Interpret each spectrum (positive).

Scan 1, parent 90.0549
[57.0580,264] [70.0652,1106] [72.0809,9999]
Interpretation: Composition C3H8NO2+; not identified further. Much of the strong signal is not assigned to this ion. The spectrum may be mixed. Retention 0.8 min. Energy setting: 53.

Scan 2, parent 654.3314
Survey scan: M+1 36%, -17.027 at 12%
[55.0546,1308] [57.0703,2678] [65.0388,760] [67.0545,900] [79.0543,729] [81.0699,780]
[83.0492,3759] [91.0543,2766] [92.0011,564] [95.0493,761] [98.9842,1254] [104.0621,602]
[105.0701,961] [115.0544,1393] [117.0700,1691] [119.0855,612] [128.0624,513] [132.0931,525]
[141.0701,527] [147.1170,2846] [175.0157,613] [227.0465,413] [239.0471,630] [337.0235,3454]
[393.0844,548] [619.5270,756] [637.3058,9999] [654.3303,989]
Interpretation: Tentatively CC(C)(C)c1ccc(OP2(=O)OCC3(CO2)COP(=O)(Oc2ccc(C(C)(C)C)cc2C(C)(C)C)OC3)c(C(C)(C)C)c1 (C33H50O8P2, [M+NH4]+). (p = 0.61). Retention 0.9 min. Energy setting: 53.
Annotated peaks: 654.3303 precursor; 637.3058 C33H51O8P2+ (NH3 lost); 337.0235 C11H15O8P2+; 239.0471 C11H12O4P+; 227.0465 C10H12O4P+; 175.0157 C6H8O4P+; 147.1170 C11H15+; 141.0701 C11H9+; 119.0855 C9H11+; 117.0700 C9H9+; 115.0544 C9H7+; 105.0701 C8H9+; 98.9842 H4O4P+; 95.0493 C6H7O+; 91.0543 C7H7+; 83.0492 C5H7O+; 81.0699 C6H9+; 79.0543 C6H7+; 67.0545 C5H7+; 65.0388 C5H5+; 57.0703 C4H9+; 55.0546 C4H7+
Possible structures for C33H50O8P2 [M+NH4]+ (probability): CC(C)(C)c1ccc(OP2(=O)OCC3(CO2)COP(=O)(Oc2ccc(C(C)(C)C)cc2C(C)(C)C)OC3)c(C(C)(C)C)c1: 0.61; something else: 0.39

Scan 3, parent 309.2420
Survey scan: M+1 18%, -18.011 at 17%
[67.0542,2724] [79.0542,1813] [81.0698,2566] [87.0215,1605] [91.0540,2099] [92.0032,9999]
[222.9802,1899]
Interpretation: Composition C19H33O3+; not identified further. A better scan would help confirm this. Much of the strong signal is not assigned to this ion. Retention 0.9 min. Energy setting: 53.

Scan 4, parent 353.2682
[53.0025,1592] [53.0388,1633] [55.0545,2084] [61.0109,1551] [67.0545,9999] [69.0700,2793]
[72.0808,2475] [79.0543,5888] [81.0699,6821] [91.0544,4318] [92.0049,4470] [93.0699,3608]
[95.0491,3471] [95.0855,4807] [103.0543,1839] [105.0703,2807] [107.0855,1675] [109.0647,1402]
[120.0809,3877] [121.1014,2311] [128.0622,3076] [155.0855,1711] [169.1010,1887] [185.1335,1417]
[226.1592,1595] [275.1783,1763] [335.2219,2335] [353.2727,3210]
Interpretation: Small ions: 121.1014 C9H13+, 120.0809 C8H10N+, 109.0647 C7H9O+, 107.0855 C8H11+, 105.0703 C8H9+, 103.0543 C8H7+, 95.0855 C7H11+, 95.0491 C6H7O+, 93.0699 C7H9+, 91.0544 C7H7+, 81.0699 C6H9+, 79.0543 C6H7+, 72.0808 C4H10N+, 69.0700 C5H9+, 67.0545 C5H7+, 55.0545 C4H7+, 53.0388 C4H5+. Formula: undetermined. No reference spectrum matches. The spectrum may be mixed. Retention 1.0 min. Energy setting: 53.

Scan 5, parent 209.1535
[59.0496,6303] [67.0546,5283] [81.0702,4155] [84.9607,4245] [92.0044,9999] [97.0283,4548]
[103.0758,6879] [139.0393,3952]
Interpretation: Ion formula probably C13H21O2+. (p = 0.77) The spectrum may be mixed. Retention 1.0 min. Energy setting: 53.
Annotated peaks: 103.0758 C5H11O2+; 97.0283 C5H5O2+; 81.0702 C6H9+; 67.0546 C5H7+; 59.0496 C3H7O+
Possible structures for C13H22O3 [M+H-H2O]+ (probability): CC(O)C=CC1C2(C)COC1(C)CC(O)C2: 0.09; Corchoionol A, CC(O)C=CC12OC1(C)CC(O)CC2(C)C: 0.04; something else: 0.87

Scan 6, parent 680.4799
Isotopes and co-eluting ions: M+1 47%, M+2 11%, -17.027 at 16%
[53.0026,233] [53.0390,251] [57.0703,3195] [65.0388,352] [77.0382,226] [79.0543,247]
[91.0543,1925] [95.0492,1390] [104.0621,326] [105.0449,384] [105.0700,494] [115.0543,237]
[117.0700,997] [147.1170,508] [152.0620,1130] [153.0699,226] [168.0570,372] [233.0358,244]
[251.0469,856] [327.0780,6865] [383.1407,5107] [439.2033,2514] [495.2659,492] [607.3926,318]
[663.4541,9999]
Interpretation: [M+NH4]+ of C42H63O4P; probably Tris(2,4-di-tert-butylphenyl)phosphate, CC(C)(C)c1ccc(OP(=O)(Oc2ccc(C(C)(C)C)cc2C(C)(C)C)Oc2ccc(C(C)(C)C)cc2C(C)(C)C)c(C(C)(C)C)c1 or a near isomer. Likely class: Organic phosphoric acids and derivatives. (p = 0.71). Retention 0.9 min. Energy setting: 53.
Annotated peaks: 663.4541 C42H64O4P+ (NH3 lost); 495.2659 C30H40O4P+; 439.2033 C26H32O4P+; 383.1407 C22H24O4P+; 327.0780 C18H16O4P+; 251.0469 C12H12O4P+; 147.1170 C11H15+; 117.0700 C9H9+; 105.0700 C8H9+; 95.0492 C6H7O+; 91.0543 C7H7+; 57.0703 C4H9+
Possible structures for C42H63O4P [M+NH4]+ (probability): Tris(2,4-di-tert-butylphenyl)phosphate, CC(C)(C)c1ccc(OP(=O)(Oc2ccc(C(C)(C)C)cc2C(C)(C)C)Oc2ccc(C(C)(C)C)cc2C(C)(C)C)c(C(C)(C)C)c1: 0.34; tris(3,5-ditert-butylphenyl) phosphate, CC(C)(C)c1cc(OP(=O)(Oc2cc(C(C)(C)C)cc(C(C)(C)C)c2)Oc2cc(C(C)(C)C)cc(C(C)(C)C)c2)cc(C(C)(C)C)c1: 0.06; tris[4-(2,4,4-trimethylpentan-2-yl)phenyl] phosphate, CC(C)(C)CC(C)(C)c1ccc(OP(=O)(Oc2ccc(C(C)(C)CC(C)(C)C)cc2)Oc2ccc(C(C)(C)CC(C)(C)C)cc2)cc1: 0.05; tris(3,4-ditert-butylphenyl) phosphate, CC(C)(C)c1ccc(OP(=O)(Oc2ccc(C(C)(C)C)c(C(C)(C)C)c2)Oc2ccc(C(C)(C)C)c(C(C)(C)C)c2)cc1C(C)(C)C: 0.03; something else: 0.52

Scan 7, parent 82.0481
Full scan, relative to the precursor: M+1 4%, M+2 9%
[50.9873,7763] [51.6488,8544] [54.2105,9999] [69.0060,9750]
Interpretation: Composition C4H5N2+; not identified further. The selected precursor is its M+1 isotope peak. Retention 0.8 min. Energy setting: 53.

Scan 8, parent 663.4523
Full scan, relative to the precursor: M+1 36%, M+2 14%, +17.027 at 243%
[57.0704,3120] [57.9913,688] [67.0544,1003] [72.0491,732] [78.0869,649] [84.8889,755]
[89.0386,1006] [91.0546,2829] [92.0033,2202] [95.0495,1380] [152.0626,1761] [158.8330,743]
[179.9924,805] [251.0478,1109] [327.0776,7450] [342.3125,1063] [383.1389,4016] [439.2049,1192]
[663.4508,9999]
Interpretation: Likely formula C42H63O4P ([M+H]+, ion C42H64O4P+). Likely class: Organic phosphoric acids and derivatives. (p = 0.84). Retention 0.9 min. Energy setting: 53.
Annotated peaks: 663.4508 precursor; 439.2049 C26H32O4P+; 327.0776 C18H16O4P+; 251.0478 C12H12O4P+; 152.0626 C12H8+•; 95.0495 C6H7O+; 91.0546 C7H7+; 89.0386 C7H5+; 67.0544 C5H7+; 57.0704 C4H9+
Possible structures for C42H63O4P [M+H]+ (probability): Tris(2,4-di-tert-butylphenyl)phosphate, CC(C)(C)c1ccc(OP(=O)(Oc2ccc(C(C)(C)C)cc2C(C)(C)C)Oc2ccc(C(C)(C)C)cc2C(C)(C)C)c(C(C)(C)C)c1: 0.24; tris(3,4-ditert-butylphenyl) phosphate, CC(C)(C)c1ccc(OP(=O)(Oc2ccc(C(C)(C)C)c(C(C)(C)C)c2)Oc2ccc(C(C)(C)C)c(C(C)(C)C)c2)cc1C(C)(C)C: 0.04; tris[4-(2,4,4-trimethylpentan-2-yl)phenyl] phosphate, CC(C)(C)CC(C)(C)c1ccc(OP(=O)(Oc2ccc(C(C)(C)CC(C)(C)C)cc2)Oc2ccc(C(C)(C)CC(C)(C)C)cc2)cc1: 0.04; tris[2-(2,4,4-trimethylpentan-2-yl)phenyl] phosphate, CC(C)(C)CC(C)(C)c1ccccc1OP(=O)(Oc1ccccc1C(C)(C)CC(C)(C)C)Oc1ccccc1C(C)(C)CC(C)(C)C: 0.03; something else: 0.65

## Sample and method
Acquired on: Thermo Q Exactive Orbitrap
Run type: pooled QC
Run details: material: Duodenum; chromatography: HILIC; Merck SeQuant ZIC-HILIC (150 x 2.1 mm, 5 µm); sample source: Quality Control; treatment group: Quality Control
Project: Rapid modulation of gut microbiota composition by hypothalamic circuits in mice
